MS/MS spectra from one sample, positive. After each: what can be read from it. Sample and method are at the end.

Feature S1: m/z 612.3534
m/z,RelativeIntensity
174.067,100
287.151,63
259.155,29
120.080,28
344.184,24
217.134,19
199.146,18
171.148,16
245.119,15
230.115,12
No confident match or formula. Retention 2.9 min.

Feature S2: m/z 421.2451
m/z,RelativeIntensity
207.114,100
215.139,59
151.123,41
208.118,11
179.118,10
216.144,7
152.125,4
Likely formula C21H32N4O5 ([M+H]+, ion C21H33N4O5+). Confidence 0.84. Retention 2.9 min.
Peak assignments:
- 215.139 C10H19N2O3+
- 207.114 C11H15N2O2+
- 179.118 C10H15N2O+
- 151.123 C9H15N2+

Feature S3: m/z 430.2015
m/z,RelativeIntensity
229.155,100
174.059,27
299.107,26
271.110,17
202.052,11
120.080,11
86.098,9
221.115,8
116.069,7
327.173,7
Likely formula C19H31N3O6S ([M+H]+, ion C19H32N3O6S+). This scan alone may not settle the call. Confidence 0.86. Retention 2.9 min.
Peak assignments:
- 327.173 C16H27N2O3S+
- 271.110 C12H19N2O3S+
- 229.155 C11H21N2O3+
- 202.052 C8H12NO3S+
- 174.059 C7H12NO2S+
- 120.080 C8H10N+
- 116.069 C5H10NO2+
- 86.098 C5H12N+

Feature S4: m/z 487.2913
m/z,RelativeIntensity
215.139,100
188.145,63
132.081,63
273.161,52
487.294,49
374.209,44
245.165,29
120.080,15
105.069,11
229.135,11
Likely formula C26H38N4O5 ([M+H]+, ion C26H39N4O5+). Confidence 0.76. Retention 2.9 min.
Peak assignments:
- 487.294 C26H39N4O5+ (precursor)
- 273.161 C16H21N2O2+
- 245.165 C15H21N2O+
- 229.135 C14H17N2O+
- 215.139 C10H19N2O3+
- 188.145 C13H18N+
- 132.081 C9H10N+
- 120.080 C8H10N+
- 105.069 C8H9+

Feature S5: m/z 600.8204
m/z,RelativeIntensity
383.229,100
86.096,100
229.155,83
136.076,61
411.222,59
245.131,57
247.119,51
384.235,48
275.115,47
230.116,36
By mass alone: 86.096 C5H12N+. Retention 3.0 min.

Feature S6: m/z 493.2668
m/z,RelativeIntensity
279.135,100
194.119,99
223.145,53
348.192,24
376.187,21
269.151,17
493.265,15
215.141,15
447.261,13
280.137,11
Likely formula C24H36N4O7 ([M+H]+, ion C24H37N4O7+). Confidence 0.87. Retention 3.1 min.
Peak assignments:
- 493.265 C24H37N4O7+ (precursor)
- 447.261 C23H35N4O5+ (loss of CH2O2)
- 376.187 C19H26N3O5+
- 279.135 C14H19N2O4+
- 215.141 C15H19O+
- 194.119 C11H16NO2+

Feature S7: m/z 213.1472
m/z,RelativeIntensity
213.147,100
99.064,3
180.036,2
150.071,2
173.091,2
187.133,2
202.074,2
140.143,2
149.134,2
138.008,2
Composition C10H22NaO3+; not identified further. This ion alone may not settle the call. Retention 3.1 min.

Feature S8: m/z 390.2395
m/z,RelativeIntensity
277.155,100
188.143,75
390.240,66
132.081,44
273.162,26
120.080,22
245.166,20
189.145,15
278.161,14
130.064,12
Best ion formula, uncertain: C21H32N3O4+. Confidence 0.78. Retention 3.1 min.
Peak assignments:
- 390.240 C21H32N3O4+ (precursor)
- 277.155 C15H21N2O3+
- 273.162 C16H21N2O2+
- 245.166 C15H21N2O+
- 188.143 C13H18N+
- 132.081 C9H10N+
- 130.064 C9H8N+
- 120.080 C8H10N+

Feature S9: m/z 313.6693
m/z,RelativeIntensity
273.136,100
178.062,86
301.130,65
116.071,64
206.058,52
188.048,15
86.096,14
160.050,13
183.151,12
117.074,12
By mass alone: 86.096 C5H12N+. Retention 3.2 min.

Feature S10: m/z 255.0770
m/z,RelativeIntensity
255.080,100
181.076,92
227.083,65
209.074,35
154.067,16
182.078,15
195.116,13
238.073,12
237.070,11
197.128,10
Losses from the precursor: CO to 227.083, C2H2O3 to 181.076. Retention 3.2 min.

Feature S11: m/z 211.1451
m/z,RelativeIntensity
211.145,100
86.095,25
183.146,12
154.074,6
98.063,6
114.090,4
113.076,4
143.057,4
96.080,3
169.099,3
Likely formula C11H18N2O2 ([M+H]+, ion C11H19N2O2+). Retention 3.2 min.

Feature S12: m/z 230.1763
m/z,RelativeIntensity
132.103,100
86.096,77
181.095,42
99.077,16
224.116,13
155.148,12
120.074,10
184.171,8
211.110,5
Likely formula C12H23NO3 ([M+H]+, ion C12H24NO3+). This scan alone may not settle the call. Confidence 0.91. Retention 3.2 min.
Peak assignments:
- 184.171 C11H22NO+ (loss of CH2O2)
- 132.103 C6H14NO2+ (loss of C6H10O)
- 86.096 C5H12N+

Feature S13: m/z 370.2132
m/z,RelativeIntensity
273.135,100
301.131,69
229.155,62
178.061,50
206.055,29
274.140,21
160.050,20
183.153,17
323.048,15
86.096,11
Best ion formula, uncertain: C21H28N3O3+. This ion alone may not settle the call. Confidence 0.56. Retention 3.4 min.
Peak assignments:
- 229.155 C11H21N2O3+
- 206.055 C9H8N3O3+
- 178.061 C8H8N3O2+
- 160.050 C8H6N3O+
- 86.096 C5H12N+

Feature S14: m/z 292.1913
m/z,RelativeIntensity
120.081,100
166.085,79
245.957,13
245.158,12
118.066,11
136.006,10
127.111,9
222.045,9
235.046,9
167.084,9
Likely formula C17H25NO3 ([M+H]+, ion C17H26NO3+). This scan alone may not settle the call. Confidence 0.91. Retention 3.9 min.
Peak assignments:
- 166.085 C9H12NO2+
- 127.111 C8H15O+
- 120.081 C8H10N+
- 118.066 C8H8N+
Chance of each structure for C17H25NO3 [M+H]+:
- Phe-C8:0, CCCCCCCC(=O)NC(Cc1ccccc1)C(=O)O, p=19%
- CC(C)CCCCC(=O)NC(Cc1ccccc1)C(=O)O (in silico), p=3%
- none of these, p=78%

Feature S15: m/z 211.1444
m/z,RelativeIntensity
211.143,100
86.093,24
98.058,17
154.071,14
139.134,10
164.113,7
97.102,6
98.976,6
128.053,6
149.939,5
Composition C11H19N2O2+; not identified further. This scan alone may not settle the call. Retention 4.0 min.

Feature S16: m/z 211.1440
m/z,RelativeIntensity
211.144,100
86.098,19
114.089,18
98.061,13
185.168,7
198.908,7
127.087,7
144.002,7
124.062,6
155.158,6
Tentatively Cyclo(proline-leucine), CC(C)CC1NC(=O)C2CCCN2C1=O or a related isomer (C11H18N2O2, [M+H]+). Retention 4.4 min.

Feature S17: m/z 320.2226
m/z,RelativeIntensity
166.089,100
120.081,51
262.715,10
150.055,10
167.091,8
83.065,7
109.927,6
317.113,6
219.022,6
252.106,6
Composition C19H30NO3+; not identified further. This scan alone may not settle the call. Some main peaks are unassigned, so the spectrum may be mixed. Retention 4.6 min.

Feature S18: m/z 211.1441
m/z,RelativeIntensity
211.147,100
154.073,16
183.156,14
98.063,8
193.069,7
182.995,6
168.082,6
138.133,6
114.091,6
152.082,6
Not annotated. Retention 4.8 min.

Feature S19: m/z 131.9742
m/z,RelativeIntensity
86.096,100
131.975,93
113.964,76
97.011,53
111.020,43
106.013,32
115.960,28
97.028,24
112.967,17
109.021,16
Losses from the precursor: H2O to 113.964. Retention 4.9 min.

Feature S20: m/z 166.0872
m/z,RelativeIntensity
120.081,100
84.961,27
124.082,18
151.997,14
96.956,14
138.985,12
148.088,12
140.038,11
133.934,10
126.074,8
Likely formula C9H11NO2 ([M+H]+, ion C9H12NO2+). Retention 5.4 min.

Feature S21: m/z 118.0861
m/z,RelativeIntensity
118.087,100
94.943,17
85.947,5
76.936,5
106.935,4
Best ion formula, uncertain: C5H12NO2+. Retention 5.8 min.

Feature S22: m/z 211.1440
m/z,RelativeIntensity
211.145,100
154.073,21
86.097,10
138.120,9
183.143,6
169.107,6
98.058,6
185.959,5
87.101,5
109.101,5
Tentatively Cyclo(proline-leucine), CC(C)CC1NC(=O)C2CCCN2C1=O or a related isomer (C11H18N2O2, [M+H]+). Confidence 0.63. Retention 6.1 min.
Peak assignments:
- 211.145 C11H19N2O2+ (precursor)
- 109.101 C8H13+
- 86.097 C5H12N+
Chance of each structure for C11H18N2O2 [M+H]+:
- Cyclo(proline-leucine), CC(C)CC1NC(=O)C2CCCN2C1=O, p=43%
- CCCCC1NC(=O)C2CCCN2C1=O, p=6%
- none of these, p=51%

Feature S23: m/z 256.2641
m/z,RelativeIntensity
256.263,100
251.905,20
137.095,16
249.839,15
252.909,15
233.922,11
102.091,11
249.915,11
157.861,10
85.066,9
Best ion formula, uncertain: C16H34NO+. This scan alone may not settle the call. Retention 6.2 min.

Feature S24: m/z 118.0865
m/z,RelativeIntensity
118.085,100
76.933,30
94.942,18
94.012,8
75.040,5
Best ion formula, uncertain: C5H12NO2+. Retention 6.3 min.

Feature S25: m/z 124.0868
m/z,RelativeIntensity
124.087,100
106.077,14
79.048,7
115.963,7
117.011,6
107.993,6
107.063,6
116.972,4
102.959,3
Composition C6H10N3+; not identified further. This scan alone may not settle the call. Retention 6.5 min.

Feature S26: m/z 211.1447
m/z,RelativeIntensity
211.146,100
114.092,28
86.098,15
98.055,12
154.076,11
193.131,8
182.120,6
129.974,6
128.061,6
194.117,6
Tentatively Cyclo(proline-leucine), CC(C)CC1NC(=O)C2CCCN2C1=O or a related isomer (C11H18N2O2, [M+H]+). Retention 6.6 min.

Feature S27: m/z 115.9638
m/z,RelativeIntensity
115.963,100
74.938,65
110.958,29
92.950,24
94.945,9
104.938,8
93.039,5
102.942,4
Reads as inorganic or metal-containing ion. Confidence 0.80. Retention 6.9 min.

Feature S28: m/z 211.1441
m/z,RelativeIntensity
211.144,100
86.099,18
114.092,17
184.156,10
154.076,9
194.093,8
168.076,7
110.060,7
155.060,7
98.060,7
Best ion formula, uncertain: C11H19N2O2+. Retention 7.2 min.

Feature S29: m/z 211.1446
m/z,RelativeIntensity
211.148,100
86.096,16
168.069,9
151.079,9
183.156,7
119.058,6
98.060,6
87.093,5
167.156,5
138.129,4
By mass alone: 87.093 C4H11N2+, 86.096 C5H12N+. Retention 7.7 min.

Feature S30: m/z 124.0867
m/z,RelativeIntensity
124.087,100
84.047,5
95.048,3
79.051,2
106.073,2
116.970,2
Best ion formula, uncertain: C6H10N3+. Retention 8.1 min.

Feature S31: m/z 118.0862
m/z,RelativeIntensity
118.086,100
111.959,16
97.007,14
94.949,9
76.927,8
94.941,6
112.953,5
Best ion formula, uncertain: C5H12NO2+. Retention 8.1 min.

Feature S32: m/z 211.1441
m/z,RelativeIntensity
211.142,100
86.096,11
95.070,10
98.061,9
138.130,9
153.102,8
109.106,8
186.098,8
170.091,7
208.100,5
Likely formula C11H18N2O2 ([M+H]+, ion C11H19N2O2+). Retention 8.2 min.

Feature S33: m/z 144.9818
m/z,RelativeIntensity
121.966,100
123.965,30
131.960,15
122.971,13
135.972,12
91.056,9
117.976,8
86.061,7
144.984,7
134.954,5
Reads as inorganic or metal-containing ion. Confidence 0.80. Retention 8.3 min.

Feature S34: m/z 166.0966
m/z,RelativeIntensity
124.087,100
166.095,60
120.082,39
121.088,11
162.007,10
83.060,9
Likely formula C8H11N3O ([M+H]+, ion C8H12N3O+). This scan alone may not settle the call. Confidence 0.71. Retention 8.4 min.
Peak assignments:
- 166.095 C8H12N3O+ (precursor)
- 124.087 C6H10N3+ (loss of C2H2O)
- 83.060 C4H7N2+ (loss of C4H5NO)

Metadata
Study organism: Escherichia coli
Acquired on: maXis 4G
This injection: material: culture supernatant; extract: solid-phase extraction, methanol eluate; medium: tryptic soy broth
Project: AMG Bloom Attack
Tags: bacteria, cultures, bloom
